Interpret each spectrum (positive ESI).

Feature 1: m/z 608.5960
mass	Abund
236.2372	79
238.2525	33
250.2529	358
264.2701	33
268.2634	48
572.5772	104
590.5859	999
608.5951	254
Mass differences fit H2O to 590.5859, 2 H2O to 572.5772. Fragments: 590.5859 C39H76NO2+, 572.5772 C39H74NO+, 250.2529 C17H32N+, 236.2372 C16H30N+. Tentatively the lipid Cer 39:1;O2 (C39H77NO3, [M+H]+). Estimated probability 0.61. Eluted at 497 s.

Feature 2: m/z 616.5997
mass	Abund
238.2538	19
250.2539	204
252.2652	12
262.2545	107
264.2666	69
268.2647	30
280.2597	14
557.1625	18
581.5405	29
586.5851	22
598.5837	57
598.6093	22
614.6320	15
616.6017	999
The ion is C41H78NO2+. Class: Sphingolipids. A better scan would help confirm this. Estimated probability 0.95. Eluted at 497 s.

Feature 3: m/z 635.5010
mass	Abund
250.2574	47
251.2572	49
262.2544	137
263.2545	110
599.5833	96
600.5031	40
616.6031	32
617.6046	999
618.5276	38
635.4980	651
The ion is C37H72KO5+. Another ion of the same compound would help confirm this. Much of the strong signal is not assigned to this ion. Eluted at 504 s.

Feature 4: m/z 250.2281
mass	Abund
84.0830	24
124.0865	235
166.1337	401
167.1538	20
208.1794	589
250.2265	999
Fragments: 208.1794 C12H22N3+, 166.1337 C9H16N3+. Likely formula C15H27N3 ([M+H]+, ion C15H28N3+). Estimated probability 0.87. Eluted at 506 s.

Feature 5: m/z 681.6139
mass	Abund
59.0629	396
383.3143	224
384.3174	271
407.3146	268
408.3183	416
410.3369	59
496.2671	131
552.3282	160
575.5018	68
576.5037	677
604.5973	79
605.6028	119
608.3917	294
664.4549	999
The ion is C41H81N2O5+. Another ion of the same compound would help confirm this. Much of the strong signal is not assigned to this ion. Eluted at 510 s.

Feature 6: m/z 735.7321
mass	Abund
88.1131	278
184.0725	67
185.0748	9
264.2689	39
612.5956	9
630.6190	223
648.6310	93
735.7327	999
Fragments with one fitting formula: 88.1131 C5H14N+. Candidate ion formulas, none certain: C47H95N2O3+ 0.28. Eluted at 511 s.

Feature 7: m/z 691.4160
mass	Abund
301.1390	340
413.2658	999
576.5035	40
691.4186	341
Tentative composition C40H60NaO8+. Estimated probability 0.65. Eluted at 518 s.

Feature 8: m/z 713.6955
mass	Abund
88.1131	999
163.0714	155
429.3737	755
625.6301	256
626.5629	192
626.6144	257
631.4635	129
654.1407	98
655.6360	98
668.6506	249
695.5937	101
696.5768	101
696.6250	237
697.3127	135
Fragments with one fitting formula: 88.1131 C5H14N+. Eluted at 518 s.

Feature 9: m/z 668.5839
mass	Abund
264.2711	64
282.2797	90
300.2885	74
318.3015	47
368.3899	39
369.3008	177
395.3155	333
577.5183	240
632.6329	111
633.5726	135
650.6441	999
Mass differences fit C3H9NO2 to 577.5183. The ion is C40H78NO6+. Eluted at 520 s.

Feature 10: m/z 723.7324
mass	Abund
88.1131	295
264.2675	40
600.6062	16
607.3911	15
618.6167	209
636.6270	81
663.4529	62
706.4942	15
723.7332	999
Fragments with one fitting formula: 88.1131 C5H14N+. Candidate ion formulas, none certain: C46H95N2O3+ 0.27. Eluted at 520 s.

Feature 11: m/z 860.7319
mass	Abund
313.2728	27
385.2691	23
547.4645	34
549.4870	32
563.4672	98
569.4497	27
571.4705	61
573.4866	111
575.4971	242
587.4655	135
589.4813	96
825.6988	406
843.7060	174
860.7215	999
Mass differences fit NH3 to 843.7060, H2O + NH3 to 825.6988. Likely formula C53H94O7 ([M+NH4]+, ion C53H98NO7+). Class: Glycerolipids. A better scan would help confirm this. Estimated probability 0.88. Eluted at 520 s.

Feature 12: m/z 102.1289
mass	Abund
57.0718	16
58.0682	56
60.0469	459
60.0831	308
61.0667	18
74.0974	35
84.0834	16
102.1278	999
Mass differences fit C3H6 to 60.0831. Fragments with one fitting formula: 74.0974 C4H12N+. Eluted at 522 s.

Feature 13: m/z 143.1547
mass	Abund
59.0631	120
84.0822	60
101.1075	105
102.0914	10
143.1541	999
Mass differences fit C3H6 to 101.1075, C3H9N to 84.0822. Likely formula C8H18N2 ([M+H]+, ion C8H19N2+). Eluted at 522 s.

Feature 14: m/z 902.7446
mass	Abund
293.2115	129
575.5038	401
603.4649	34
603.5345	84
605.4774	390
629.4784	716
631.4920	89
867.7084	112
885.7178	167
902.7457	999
Mass differences fit NH3 to 885.7178, H2O + NH3 to 867.7084. Fragments: 885.7178 C55H97O8+, 867.7084 C55H95O7+, 629.4784 C39H65O6+, 605.4774 C37H65O6+, 575.5038 C37H67O4+, 293.2115 C18H29O3+. Tentative composition C55H100NO8+. Eluted at 524 s.

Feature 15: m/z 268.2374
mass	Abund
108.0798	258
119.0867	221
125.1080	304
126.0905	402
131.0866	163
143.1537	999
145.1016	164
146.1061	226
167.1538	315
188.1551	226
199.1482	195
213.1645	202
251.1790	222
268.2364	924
Fragments with one fitting formula: 143.1537 C8H19N2+, 125.1080 C7H13N2+. Candidate ion formulas, none certain: C15H30N3O+ 0.18. Eluted at 524 s.

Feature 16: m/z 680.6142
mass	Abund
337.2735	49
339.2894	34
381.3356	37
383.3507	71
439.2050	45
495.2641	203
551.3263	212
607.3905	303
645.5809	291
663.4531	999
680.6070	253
Mass differences fit H2O + NH3 to 645.5809. Peaks explained: 645.5809 C42H77O4+, 383.3507 C24H47O3+, 337.2735 C21H37O3+. Tentative composition C42H82NO5+. Much of the strong signal is not assigned to this ion. Eluted at 524 s.

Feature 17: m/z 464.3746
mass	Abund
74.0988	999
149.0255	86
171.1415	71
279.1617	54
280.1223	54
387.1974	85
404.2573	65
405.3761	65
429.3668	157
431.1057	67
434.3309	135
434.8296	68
Tentative composition C28H50NO4+. A better scan would help confirm this. Eluted at 527 s.

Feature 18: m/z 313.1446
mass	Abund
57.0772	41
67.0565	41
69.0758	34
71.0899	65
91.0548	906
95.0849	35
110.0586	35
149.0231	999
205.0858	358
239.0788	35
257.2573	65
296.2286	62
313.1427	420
Peaks explained: 149.0231 C8H5O3+, 91.0548 C7H7+. Likely Benzyl butyl phthalate, CCCCOC(=O)c1ccccc1C(=O)OCc1ccccc1 or a close isomer (C19H20O4, [M+H]+). Estimated probability 0.78. Eluted at 529 s.
Structure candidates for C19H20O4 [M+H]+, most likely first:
  Benzyl butyl phthalate, CCCCOC(=O)c1ccccc1C(=O)OCc1ccccc1 (0.43)
  other (0.57)

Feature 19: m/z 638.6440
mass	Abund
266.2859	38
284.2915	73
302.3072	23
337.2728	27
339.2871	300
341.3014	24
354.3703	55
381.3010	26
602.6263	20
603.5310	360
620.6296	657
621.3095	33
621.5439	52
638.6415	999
Likely the lipid Cer 41:0;O2 (C41H83NO3, [M+H]+). A better scan would help confirm this. Estimated probability 0.74. Eluted at 533 s.

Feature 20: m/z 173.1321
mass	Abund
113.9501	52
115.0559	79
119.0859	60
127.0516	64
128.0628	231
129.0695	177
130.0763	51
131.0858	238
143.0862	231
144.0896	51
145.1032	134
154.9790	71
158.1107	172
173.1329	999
Mass differences fit C3H6 to 131.0858. Assigned ions: 143.0862 C11H11+, 131.0858 C10H11+, 129.0695 C10H9+. The ion is C13H17+. Eluted at 545 s.

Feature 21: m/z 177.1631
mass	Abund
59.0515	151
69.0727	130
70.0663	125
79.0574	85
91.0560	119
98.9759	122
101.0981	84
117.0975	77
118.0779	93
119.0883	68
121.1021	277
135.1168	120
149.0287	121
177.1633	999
Mass differences fit C3H6 to 135.1168. Fragments with one fitting formula: 135.1168 C10H15+, 121.1021 C9H13+. Eluted at 545 s.

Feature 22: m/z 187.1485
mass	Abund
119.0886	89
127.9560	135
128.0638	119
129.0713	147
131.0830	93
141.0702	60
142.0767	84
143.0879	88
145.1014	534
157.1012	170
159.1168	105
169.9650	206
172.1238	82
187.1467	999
Mass differences fit C2H4 to 159.1168, C3H6 to 145.1014. Tentative composition C14H19+. This spectrum alone may not be enough to confirm it. Eluted at 545 s.

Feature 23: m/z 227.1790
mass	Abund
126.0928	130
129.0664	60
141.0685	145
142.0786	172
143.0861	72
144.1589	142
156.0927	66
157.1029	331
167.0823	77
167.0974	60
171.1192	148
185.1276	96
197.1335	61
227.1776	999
The ion is C17H23+. A better scan would help confirm this. Eluted at 546 s.

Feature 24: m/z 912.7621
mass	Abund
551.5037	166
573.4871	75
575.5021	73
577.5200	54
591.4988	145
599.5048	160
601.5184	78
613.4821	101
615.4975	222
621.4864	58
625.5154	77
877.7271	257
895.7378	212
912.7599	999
Mass differences fit NH3 to 895.7378, H2O + NH3 to 877.7271. Main product ions: 895.7378 C57H99O7+, 877.7271 C57H97O6+, 615.4975 C39H67O5+, 599.5048 C39H67O4+, 591.4988 C37H67O5+, 551.5037 C35H67O4+. Tentative composition C57H102NO7+. Eluted at 546 s.

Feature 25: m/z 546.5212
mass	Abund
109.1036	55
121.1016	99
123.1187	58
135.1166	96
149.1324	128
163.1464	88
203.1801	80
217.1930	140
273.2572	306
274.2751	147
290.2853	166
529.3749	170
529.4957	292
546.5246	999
Mass differences fit NH3 to 529.4957. The ion is C36H68NO2+. A better scan would help confirm this. Estimated probability 0.96. Eluted at 550 s.

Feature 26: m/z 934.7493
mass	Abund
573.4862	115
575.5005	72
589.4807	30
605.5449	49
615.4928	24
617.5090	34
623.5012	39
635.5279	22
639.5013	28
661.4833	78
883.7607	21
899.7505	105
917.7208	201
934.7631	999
Mass differences fit NH3 to 917.7208. Tentative composition C57H101NNaO7+. Another ion of the same compound would help confirm this. Estimated probability 0.81. Eluted at 553 s.

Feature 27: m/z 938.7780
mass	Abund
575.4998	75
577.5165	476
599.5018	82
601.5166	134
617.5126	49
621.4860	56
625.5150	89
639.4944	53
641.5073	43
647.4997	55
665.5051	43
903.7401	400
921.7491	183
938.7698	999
Mass differences fit NH3 to 921.7491, H2O + NH3 to 903.7401. Eluted at 554 s.

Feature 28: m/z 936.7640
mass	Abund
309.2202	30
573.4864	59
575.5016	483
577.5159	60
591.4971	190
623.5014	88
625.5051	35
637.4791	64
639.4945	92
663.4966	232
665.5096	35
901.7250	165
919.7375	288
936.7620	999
Mass differences fit NH3 to 919.7375, H2O + NH3 to 901.7250. Fragment formulas: 919.7375 C59H99O7+, 901.7250 C59H97O6+, 663.4966 C43H67O5+, 639.4945 C41H67O5+, 591.4971 C37H67O5+, 575.5016 C37H67O4+. Tentative composition C59H102NO7+. Eluted at 559 s.

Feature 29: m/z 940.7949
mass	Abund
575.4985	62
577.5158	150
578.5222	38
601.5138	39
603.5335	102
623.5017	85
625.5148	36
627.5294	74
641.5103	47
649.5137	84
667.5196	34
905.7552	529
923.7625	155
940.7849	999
Mass differences fit H2O + NH3 to 905.7552. Fragment formulas: 905.7552 C59H101O6+, 641.5103 C41H69O5+, 625.5148 C41H69O4+, 623.5017 C41H67O4+, 603.5335 C39H71O4+, 577.5158 C37H69O4+. Tentative composition C59H106NO7+. Eluted at 559 s.

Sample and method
Sample origin: Mus musculus
Genotype: knockout
Method: QTOF positive mode
Material: liver
Medium: high fat diet for 10 weeks
Data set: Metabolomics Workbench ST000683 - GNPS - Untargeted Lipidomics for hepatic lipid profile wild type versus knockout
Tags: Metabolomics Workbench, ST000683, MS analysis
